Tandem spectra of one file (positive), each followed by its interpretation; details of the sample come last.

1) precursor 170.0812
strong (>30%): 152.071 [C8H10NO2+ loss of H2O] 170.081 [precursor]
medium (5-30%): 134.060 [C8H8NO+ loss of 2 H2O]
weak (<5%): 108.044 126.055 [C6H8NO2+ loss of C2H4O] 153.075
Result: Likely pyridoxine, Cc1ncc(CO)c(CO)c1O (C8H11NO3, [M+H]+). Estimated probability 0.80. It comes off at 20 s.
Ranked candidates for C8H11NO3 [M+H]+: pyridoxine, Cc1ncc(CO)c(CO)c1O: 80%; none of these: 20%

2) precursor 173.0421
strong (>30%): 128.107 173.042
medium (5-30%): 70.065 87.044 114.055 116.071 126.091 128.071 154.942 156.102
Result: Fragments with one fitting formula: 87.044 C4H7O2+. It comes off at 20 s.

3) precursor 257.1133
strong (>30%): 141.066 [C6H9N2O2+] 257.113 [precursor]
medium (5-30%): 84.081 [C5H10N+] 104.107 [C5H14NO+]
weak (<5%): 70.066 [C4H8N+] 87.044 [C4H7O2+] 95.060 [C5H7N2+] 122.071 239.104 240.087 [C11H14NO5+ loss of NH3]
Result: Best ion formula, uncertain: C11H17N2O5+. This scan alone may not settle the call. Estimated probability 0.74. It comes off at 20 s.

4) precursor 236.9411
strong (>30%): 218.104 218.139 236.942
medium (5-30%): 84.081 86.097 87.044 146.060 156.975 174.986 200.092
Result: Reads as inorganic or metal-containing ion. This scan alone may not settle the call. Estimated probability 0.78. It comes off at 21 s.

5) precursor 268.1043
strong (>30%): 136.062 [C5H6N5+ protonated adenine] 150.055 [C8H8NO2+]
medium (5-30%): 151.059 152.057 153.041 [C5H5N4O2+] 268.102 [precursor]
Result: Likely Adenosine, Nc1ncnc2c1ncn2C1OC(CO)C(O)C1O (C10H13N5O4, [M+H]+). Estimated probability 0.76. It comes off at 22 s.
Ranked candidates for C10H13N5O4 [M+H]+: Adenosine, Nc1ncnc2c1ncn2C1OC(CO)C(O)C1O: 76%; none of these: 24%

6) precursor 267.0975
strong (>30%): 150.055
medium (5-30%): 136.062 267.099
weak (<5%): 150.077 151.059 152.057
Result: Ranked ion formulas (unconfirmed): C12H15N2O5+, score 0.75. Top candidate: [M+H]+ of C12H14N2O5. It comes off at 24 s.

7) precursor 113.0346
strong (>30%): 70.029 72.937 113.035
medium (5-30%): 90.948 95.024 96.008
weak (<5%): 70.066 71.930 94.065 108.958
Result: Likely Uracil, O=c1cc[nH]c(=O)[nH]1 (C4H4N2O2, [M+H]+). It comes off at 24 s.

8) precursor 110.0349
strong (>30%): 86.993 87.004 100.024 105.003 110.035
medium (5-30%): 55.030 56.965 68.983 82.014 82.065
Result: Ion formula C4H4N3O+; adduct and structure open. May be an in-source fragment. Some main peaks are unassigned, so the spectrum may be mixed. It comes off at 25 s.

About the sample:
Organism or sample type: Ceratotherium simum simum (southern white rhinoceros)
Instrument: Q Exactive
Method: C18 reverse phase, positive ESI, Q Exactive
Setting: zoo
Health: healthy
Sex: female
Latitude and longitude as deposited: 32.88 N, 117.23 W
Material: feces
Extract: methanol-water (1:1)
Study: SD Zoo - Rhino fecal samples 2019
Accession: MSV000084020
